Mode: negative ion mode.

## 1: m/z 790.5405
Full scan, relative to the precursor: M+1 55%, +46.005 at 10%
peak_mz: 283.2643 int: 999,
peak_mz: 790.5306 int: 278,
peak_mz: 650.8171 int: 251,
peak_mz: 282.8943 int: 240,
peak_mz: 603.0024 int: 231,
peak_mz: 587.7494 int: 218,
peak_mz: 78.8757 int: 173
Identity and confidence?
Best ion formula, uncertain: C45H77NO8P-. Retention time: 25.0 min. CE 30.

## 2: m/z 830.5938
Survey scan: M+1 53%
peak_mz: 279.2327 int: 999 id: C18H31O2-,
peak_mz: 283.2640 int: 450 id: C18H35O2-,
peak_mz: 77.0185 int: 118,
peak_mz: 379.4102 int: 104,
peak_mz: 770.5759 int: 102,
peak_mz: 395.4236 int: 96,
peak_mz: 575.5937 int: 95,
peak_mz: 493.1283 int: 92,
peak_mz: 188.7830 int: 87,
peak_mz: 77.0229 int: 83,
peak_mz: 83.9456 int: 78
What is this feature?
Likely formula C44H84NO8P ([M+HCOO]-, ion C45H85NO10P-). Class: Glycerophospholipids. A better scan would help confirm this. Retention time: 25.2 min. CE 30.

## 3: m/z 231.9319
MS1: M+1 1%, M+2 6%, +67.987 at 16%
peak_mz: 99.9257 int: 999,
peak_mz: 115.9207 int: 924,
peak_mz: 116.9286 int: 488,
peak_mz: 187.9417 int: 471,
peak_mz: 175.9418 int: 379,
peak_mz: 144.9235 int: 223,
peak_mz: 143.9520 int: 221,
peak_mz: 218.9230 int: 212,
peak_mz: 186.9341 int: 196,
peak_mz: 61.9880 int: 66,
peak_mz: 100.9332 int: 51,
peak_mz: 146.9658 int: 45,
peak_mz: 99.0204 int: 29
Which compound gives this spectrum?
Reads as inorganic or metal-containing ion. Retention time: 25.2 min. CE 30.

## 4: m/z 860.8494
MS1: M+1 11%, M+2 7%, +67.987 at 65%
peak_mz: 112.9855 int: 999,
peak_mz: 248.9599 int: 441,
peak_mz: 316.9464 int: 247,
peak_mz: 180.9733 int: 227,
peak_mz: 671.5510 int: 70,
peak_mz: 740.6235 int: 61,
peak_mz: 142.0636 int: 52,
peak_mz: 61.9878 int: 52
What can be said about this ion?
Probably not a sample metabolite as such: salt cluster ion, C13H9O22F6Na10-. Retention time: 27.4 min. CE 30.

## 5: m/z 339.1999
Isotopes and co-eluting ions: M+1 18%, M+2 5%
peak_mz: 339.1998 int: 999 id: C19H31O3S- (precursor),
peak_mz: 183.0121 int: 75 id: C8H7O3S- (loss of C11H24),
peak_mz: 163.1122 int: 8 id: C11H15O- (loss of C8H16O2S),
peak_mz: 218.9924 int: 8,
peak_mz: 132.0325 int: 7,
peak_mz: 59.0011 int: 5
What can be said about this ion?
Best ion formula, uncertain: C19H31O3S-. Retention time: 23.7 min. CE 30.

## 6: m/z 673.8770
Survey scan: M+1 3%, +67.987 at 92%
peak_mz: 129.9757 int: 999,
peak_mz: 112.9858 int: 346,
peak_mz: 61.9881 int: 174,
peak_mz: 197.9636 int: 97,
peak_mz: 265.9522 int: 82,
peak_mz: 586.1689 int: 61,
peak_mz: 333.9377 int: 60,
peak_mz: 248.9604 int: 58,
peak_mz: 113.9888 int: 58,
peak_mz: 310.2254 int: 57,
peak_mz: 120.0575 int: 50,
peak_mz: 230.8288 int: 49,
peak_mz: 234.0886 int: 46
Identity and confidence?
Reads as inorganic or metal-containing ion. Retention time: 27.4 min. CE 30.

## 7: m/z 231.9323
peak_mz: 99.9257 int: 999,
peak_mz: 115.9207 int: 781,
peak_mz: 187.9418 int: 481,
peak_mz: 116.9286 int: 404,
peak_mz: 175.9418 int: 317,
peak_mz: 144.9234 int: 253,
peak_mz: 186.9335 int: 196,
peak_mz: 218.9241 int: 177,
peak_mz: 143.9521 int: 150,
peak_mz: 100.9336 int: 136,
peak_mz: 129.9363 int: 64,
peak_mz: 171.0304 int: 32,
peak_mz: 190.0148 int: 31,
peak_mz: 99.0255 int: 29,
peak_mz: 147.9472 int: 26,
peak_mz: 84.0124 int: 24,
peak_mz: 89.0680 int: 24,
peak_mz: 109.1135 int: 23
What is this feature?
Reads as inorganic or metal-containing ion. Retention time: 27.8 min. CE 30.

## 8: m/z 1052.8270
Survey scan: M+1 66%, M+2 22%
peak_mz: 279.2332 int: 999 id: C18H31O2-,
peak_mz: 505.4970 int: 139,
peak_mz: 347.8911 int: 88,
peak_mz: 420.8399 int: 87,
peak_mz: 264.1553 int: 82,
peak_mz: 153.0837 int: 74
Which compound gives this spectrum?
Likely formula C59H112NO8P ([M+CH3COO]-, ion C61H115NO10P-). Retention time: 23.3 min. CE 30.

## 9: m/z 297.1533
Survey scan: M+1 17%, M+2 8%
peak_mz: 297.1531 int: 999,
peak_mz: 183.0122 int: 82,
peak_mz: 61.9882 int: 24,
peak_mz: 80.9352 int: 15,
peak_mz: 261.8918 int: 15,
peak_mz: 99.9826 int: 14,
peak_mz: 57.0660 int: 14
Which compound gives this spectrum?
Candidate ion formulas, none certain: C16H25O3S- (31% of fragment height). Retention time: 24.8 min. CE 30.

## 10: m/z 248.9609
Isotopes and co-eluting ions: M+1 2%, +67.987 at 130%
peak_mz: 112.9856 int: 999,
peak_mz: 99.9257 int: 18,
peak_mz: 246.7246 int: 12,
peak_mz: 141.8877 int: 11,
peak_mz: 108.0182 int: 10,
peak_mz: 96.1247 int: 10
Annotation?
Reads as inorganic or metal-containing ion. Retention time: 27.4 min. CE 30.

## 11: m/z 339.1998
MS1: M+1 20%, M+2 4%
peak_mz: 339.1998 int: 999 id: C19H31O3S- (precursor),
peak_mz: 183.0119 int: 65 id: C8H7O3S- (loss of C11H24),
peak_mz: 300.6833 int: 12,
peak_mz: 242.8980 int: 12,
peak_mz: 242.9243 int: 11
Which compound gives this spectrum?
Best ion formula, uncertain: C19H31O3S-. Retention time: 23.2 min. CE 30.
Candidates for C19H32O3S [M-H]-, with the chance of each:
  4-tridecan-3-ylbenzenesulfonic acid, CCCCCCCCCCC(CC)c1ccc(S(=O)(=O)O)cc1 (11%)
  not listed (89%)

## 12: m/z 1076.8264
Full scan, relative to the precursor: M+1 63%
peak_mz: 303.2339 int: 999 id: C20H31O2-,
peak_mz: 505.4992 int: 510 id: C34H65O2-,
peak_mz: 258.1668 int: 276,
peak_mz: 828.3112 int: 264,
peak_mz: 280.8034 int: 253,
peak_mz: 266.0230 int: 231 id: C11H9NO5P-,
peak_mz: 77.0409 int: 215,
peak_mz: 66.0392 int: 204
Best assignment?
Best ion formula, uncertain: C63H115NO10P-. Retention time: 23.3 min. CE 30.

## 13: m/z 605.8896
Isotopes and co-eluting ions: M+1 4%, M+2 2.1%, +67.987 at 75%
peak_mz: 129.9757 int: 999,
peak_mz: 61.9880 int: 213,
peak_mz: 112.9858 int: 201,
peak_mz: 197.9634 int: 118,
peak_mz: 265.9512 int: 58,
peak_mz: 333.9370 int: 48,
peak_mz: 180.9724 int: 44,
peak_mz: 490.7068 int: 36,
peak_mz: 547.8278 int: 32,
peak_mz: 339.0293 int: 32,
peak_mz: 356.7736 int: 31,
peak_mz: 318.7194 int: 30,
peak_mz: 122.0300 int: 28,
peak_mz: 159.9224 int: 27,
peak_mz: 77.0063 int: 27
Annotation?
Reads as inorganic or metal-containing ion. Retention time: 27.4 min. CE 30.

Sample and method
Instrument: Thermo Q Exactive Orbitrap
Method: negative mode
Run type: pooled QC
This injection: genotype: CHCHD10 S55L Het; material: Heart; sample source: Heart; chromatography: Reversed phase; Imtakt Cadenza CD-C18 (150 x 2.1mm, 3um)
Data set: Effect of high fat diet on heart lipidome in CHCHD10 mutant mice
